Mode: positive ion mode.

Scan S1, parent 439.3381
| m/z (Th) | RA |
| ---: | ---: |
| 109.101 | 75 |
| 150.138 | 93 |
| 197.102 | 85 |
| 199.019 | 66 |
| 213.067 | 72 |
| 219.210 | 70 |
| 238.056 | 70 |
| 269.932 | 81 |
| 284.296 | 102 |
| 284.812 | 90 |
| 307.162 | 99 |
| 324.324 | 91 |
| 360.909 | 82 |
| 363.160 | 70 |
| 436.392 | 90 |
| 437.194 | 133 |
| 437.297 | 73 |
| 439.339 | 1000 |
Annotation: Tentative composition C24H48NaO5+. Another ion of the same compound would help confirm this. tR 9.7 min.

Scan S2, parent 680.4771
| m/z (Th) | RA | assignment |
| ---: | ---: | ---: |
| 117.091 | 245 |  |
| 175.131 | 243 |  |
| 342.769 | 228 |  |
| 351.715 | 174 |  |
| 439.210 | 412 |  |
| 495.262 | 921 | C30H40O4P+ |
| 496.268 | 213 |  |
| 518.476 | 169 |  |
| 551.324 | 745 | C34H48O4P+ |
| 552.328 | 461 |  |
| 607.389 | 662 | C38H56O4P+ |
| 608.392 | 596 |  |
| 609.395 | 304 |  |
| 663.448 | 1000 | C42H64O4P+ |
| 664.452 | 338 |  |
| 665.458 | 201 |  |
| 677.403 | 321 |  |
| 677.491 | 243 |  |
Annotation: Tentative composition C42H67NO4P+. tR 9.8 min.

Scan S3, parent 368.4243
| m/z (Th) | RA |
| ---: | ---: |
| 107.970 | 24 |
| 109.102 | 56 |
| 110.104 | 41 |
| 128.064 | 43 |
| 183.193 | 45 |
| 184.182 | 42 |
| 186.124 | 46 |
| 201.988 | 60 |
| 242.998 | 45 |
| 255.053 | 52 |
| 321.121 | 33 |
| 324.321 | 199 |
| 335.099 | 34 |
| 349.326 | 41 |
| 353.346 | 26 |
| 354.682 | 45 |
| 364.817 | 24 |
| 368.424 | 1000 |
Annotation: Tentative composition C25H54N+. This scan alone may not settle the call. tR 10.0 min.

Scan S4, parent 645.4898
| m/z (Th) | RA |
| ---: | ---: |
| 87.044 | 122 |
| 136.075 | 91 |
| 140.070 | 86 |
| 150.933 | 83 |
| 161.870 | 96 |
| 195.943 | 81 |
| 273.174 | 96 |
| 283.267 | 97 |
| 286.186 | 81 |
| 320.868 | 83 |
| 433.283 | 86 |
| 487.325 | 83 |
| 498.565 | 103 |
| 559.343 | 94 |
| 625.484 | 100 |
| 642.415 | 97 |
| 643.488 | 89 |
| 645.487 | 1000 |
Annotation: Tentative composition C34H70NaO9+. Another ion of the same compound would help confirm this. tR 10.0 min.

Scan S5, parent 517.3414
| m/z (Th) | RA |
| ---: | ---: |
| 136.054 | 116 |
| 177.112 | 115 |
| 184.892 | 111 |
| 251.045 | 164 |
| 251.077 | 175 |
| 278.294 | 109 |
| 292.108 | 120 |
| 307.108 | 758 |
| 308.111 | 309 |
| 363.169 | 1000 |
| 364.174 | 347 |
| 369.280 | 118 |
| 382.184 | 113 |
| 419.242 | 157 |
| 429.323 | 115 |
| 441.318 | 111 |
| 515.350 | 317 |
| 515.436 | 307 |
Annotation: Composition C31H50O4P+; not identified further. This scan alone may not settle the call. tR 10.4 min.

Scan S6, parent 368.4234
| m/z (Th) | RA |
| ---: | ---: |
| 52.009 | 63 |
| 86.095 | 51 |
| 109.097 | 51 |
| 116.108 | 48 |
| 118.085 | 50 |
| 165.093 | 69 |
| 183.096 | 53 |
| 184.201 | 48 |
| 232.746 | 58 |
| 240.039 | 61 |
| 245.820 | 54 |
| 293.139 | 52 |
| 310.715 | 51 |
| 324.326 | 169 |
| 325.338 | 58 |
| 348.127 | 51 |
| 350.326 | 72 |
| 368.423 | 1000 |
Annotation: Tentative composition C25H54N+. This scan alone may not settle the call. tR 10.5 min.

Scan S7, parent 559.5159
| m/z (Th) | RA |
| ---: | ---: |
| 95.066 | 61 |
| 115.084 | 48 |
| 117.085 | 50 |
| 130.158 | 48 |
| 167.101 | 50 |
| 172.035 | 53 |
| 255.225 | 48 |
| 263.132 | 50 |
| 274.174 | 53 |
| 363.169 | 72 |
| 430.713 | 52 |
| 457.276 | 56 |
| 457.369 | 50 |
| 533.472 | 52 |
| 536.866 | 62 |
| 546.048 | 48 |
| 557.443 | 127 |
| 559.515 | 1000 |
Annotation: Tentative composition C34H68N2NaO2+. Another ion of the same compound would help confirm this. tR 10.6 min.

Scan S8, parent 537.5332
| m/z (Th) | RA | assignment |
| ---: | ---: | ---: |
| 123.117 | 20 |  |
| 191.144 | 20 |  |
| 243.938 | 34 |  |
| 244.205 | 22 |  |
| 281.053 | 21 |  |
| 281.292 | 224 |  |
| 281.897 | 20 |  |
| 282.278 | 1000 | C18H36NO+ |
| 282.354 | 32 |  |
| 282.826 | 22 |  |
| 283.280 | 175 |  |
| 284.281 | 50 |  |
| 299.303 | 152 | C18H39N2O+ |
| 300.305 | 42 |  |
| 310.309 | 39 |  |
| 312.325 | 23 |  |
| 317.001 | 22 |  |
| 388.866 | 21 |  |
Annotation: Tentative composition C34H69N2O2+. This scan alone may not settle the call. tR 10.6 min.
Chance of each structure for C34H68N2O2 [M+H]+: N-[2-(hexadecanoylamino)ethyl]hexadecanamide, CCCCCCCCCCCCCCCC(=O)NCCNC(=O)CCCCCCCCCCCCCCC (21%) | 2-hexyl-N-[2-(2-hexyldecanoylamino)ethyl]decanamide, CCCCCCCCC(CCCCCC)C(=O)NCCNC(=O)C(CCCCCC)CCCCCCCC (4%) | none of these (75%)

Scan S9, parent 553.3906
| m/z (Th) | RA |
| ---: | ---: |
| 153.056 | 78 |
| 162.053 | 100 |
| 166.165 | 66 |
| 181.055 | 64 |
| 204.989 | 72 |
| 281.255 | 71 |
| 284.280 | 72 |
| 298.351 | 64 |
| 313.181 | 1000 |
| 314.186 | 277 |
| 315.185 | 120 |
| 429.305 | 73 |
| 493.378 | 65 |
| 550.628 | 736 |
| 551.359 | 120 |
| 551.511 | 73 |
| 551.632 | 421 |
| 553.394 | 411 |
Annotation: Tentative composition C30H58NaO5S+. tR 10.9 min.

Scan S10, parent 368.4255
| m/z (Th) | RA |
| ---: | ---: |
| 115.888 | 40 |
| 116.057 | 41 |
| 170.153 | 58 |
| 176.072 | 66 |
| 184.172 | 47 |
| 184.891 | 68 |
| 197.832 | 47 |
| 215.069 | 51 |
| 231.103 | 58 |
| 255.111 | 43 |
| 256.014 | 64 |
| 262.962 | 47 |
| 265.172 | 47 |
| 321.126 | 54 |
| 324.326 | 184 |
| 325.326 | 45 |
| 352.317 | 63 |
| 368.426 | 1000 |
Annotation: Tentative composition C25H54N+. tR 11.0 min.

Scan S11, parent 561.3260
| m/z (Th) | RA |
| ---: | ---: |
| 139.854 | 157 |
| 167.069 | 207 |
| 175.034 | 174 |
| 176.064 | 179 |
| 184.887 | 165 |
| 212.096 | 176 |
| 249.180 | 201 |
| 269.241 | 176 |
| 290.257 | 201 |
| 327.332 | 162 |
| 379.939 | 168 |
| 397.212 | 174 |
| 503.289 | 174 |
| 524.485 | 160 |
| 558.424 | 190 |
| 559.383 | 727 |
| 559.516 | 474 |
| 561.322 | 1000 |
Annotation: Tentative composition C28H49O11+. This spectrum alone may not be enough to confirm it. Much of the strong signal is not assigned to this ion. tR 11.2 min.

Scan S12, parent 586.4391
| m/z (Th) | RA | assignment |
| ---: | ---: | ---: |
| 157.133 | 62 |  |
| 162.053 | 61 |  |
| 226.952 | 63 |  |
| 242.290 | 63 |  |
| 270.272 | 61 |  |
| 274.913 | 60 |  |
| 283.264 | 61 |  |
| 300.758 | 69 |  |
| 306.125 | 63 |  |
| 418.250 | 259 | C24H37NO3P+ |
| 419.256 | 176 |  |
| 474.311 | 1000 | C28H45NO3P+ |
| 474.366 | 60 |  |
| 474.401 | 64 |  |
| 475.320 | 337 |  |
| 530.376 | 329 | C32H53NO3P+ |
| 531.376 | 231 |  |
| 586.441 | 150 | C36H61NO3P+ precursor |
Annotation: Ion C36H61NO3P+, likely [M+H]+ of C36H60NO3P; structure open. Class: Benzene and substituted derivatives. This scan alone may not settle the call. tR 11.8 min.
Chance of each structure for C36H60NO3P [M+H]+: CCCCN(CCCC)P(=O)(Oc1ccc(C(C)(C)C)cc1C(C)(C)C)Oc1ccc(C(C)(C)C)cc1C(C)(C)C (in silico) (9%) | CC(C)(C)c1cc(C(C)(C)C)c(OP(N)(=O)Oc2c(C(C)(C)C)cc(C(C)(C)C)cc2C(C)(C)C)c(C(C)(C)C)c1 (in silico) (3%) | none of these (88%)

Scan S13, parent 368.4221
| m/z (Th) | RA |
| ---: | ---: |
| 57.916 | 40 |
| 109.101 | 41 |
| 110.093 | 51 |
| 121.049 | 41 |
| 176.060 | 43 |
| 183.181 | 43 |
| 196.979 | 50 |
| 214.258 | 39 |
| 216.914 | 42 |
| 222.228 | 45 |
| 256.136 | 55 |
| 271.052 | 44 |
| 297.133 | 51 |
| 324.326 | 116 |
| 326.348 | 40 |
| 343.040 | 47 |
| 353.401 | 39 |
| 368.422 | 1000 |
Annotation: Tentative composition C25H54N+. This scan alone may not settle the call. tR 12.1 min.

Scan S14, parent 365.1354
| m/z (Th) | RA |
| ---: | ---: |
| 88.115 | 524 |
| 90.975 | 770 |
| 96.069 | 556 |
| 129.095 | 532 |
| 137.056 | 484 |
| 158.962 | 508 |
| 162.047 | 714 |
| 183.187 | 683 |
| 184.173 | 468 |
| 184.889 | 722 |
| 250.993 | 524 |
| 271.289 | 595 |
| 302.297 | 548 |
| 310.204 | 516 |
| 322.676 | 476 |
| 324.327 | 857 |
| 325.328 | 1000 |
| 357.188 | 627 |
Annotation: Tentative composition C20H22NaO5+. This scan alone may not settle the call. Much of the strong signal is not assigned to this ion. tR 12.1 min.

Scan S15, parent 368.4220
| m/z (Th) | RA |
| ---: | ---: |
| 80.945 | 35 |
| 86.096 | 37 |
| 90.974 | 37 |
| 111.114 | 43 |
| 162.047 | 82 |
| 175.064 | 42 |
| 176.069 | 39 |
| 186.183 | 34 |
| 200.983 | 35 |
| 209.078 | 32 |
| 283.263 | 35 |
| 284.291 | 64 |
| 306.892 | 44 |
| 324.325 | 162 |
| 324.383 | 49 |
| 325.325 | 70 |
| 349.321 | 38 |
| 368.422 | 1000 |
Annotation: Tentative composition C25H54N+. This scan alone may not settle the call. tR 12.6 min.

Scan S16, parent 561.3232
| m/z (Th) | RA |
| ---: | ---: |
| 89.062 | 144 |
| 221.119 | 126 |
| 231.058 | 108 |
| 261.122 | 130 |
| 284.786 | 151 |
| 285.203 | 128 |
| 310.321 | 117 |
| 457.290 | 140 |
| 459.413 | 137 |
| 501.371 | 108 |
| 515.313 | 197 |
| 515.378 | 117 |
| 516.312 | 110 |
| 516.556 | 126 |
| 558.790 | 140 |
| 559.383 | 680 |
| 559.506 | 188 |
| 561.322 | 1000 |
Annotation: Mass differences fit CH2O2 to 515.313. tR 12.9 min.

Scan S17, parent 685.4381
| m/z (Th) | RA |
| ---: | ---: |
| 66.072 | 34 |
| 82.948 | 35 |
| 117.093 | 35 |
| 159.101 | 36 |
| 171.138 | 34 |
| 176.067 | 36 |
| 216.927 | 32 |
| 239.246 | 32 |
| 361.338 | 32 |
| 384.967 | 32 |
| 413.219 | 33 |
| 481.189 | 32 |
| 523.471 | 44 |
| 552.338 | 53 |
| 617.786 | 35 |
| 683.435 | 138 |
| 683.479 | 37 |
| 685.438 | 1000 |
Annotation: Tentative composition C42H63NaO4P+. Another ion of the same compound would help confirm this. tR 12.9 min.

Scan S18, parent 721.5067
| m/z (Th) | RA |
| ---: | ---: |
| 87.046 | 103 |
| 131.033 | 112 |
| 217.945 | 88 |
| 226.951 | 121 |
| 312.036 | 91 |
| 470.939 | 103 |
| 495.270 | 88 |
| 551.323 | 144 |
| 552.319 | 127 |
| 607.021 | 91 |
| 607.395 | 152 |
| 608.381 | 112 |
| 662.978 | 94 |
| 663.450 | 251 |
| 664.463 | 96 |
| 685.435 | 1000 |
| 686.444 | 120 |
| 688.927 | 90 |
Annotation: Tentative composition C44H70N2O4P+. Another ion of the same compound would help confirm this. Much of the strong signal is not assigned to this ion. tR 13.0 min.

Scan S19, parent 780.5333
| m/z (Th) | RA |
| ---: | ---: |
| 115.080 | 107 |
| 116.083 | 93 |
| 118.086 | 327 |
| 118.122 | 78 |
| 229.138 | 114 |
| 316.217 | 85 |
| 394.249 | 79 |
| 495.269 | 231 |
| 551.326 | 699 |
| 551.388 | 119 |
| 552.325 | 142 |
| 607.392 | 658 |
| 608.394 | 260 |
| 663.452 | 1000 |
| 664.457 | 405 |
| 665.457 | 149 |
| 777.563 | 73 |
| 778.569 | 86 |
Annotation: Fragments with one fitting formula: 118.122 C6H16NO+, 118.086 C5H12NO2+. tR 13.0 min.

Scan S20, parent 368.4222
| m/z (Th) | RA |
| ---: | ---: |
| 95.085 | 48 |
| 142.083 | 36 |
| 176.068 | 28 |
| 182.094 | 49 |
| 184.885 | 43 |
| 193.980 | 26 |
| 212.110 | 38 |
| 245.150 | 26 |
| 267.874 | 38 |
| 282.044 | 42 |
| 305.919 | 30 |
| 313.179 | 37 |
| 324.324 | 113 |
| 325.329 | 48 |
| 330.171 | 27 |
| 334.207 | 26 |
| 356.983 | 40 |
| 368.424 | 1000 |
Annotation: Tentative composition C25H54N+. This scan alone may not settle the call. tR 13.2 min.

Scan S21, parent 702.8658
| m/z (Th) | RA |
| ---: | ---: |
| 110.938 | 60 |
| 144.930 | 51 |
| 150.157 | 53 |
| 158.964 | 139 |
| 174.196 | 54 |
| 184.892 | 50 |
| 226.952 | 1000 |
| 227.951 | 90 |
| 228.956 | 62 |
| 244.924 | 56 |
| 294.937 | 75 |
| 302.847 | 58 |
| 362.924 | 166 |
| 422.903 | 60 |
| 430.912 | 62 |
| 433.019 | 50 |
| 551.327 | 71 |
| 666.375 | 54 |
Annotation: Probably not a sample metabolite as such: salt cluster ion, C10H6O16F6Na9+. This scan alone may not settle the call. tR 13.2 min.

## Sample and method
Organism listed for the study: Homo sapiens
Instrument: maXis
Study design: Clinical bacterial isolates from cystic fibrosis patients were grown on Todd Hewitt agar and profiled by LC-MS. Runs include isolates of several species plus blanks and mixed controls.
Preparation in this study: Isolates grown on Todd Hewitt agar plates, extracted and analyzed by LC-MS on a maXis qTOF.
Sample: material: clinical isolate from cystic fibrosis patient; medium: Todd Hewitt agar
Dataset: CF Strains Todd Hewitt Agar
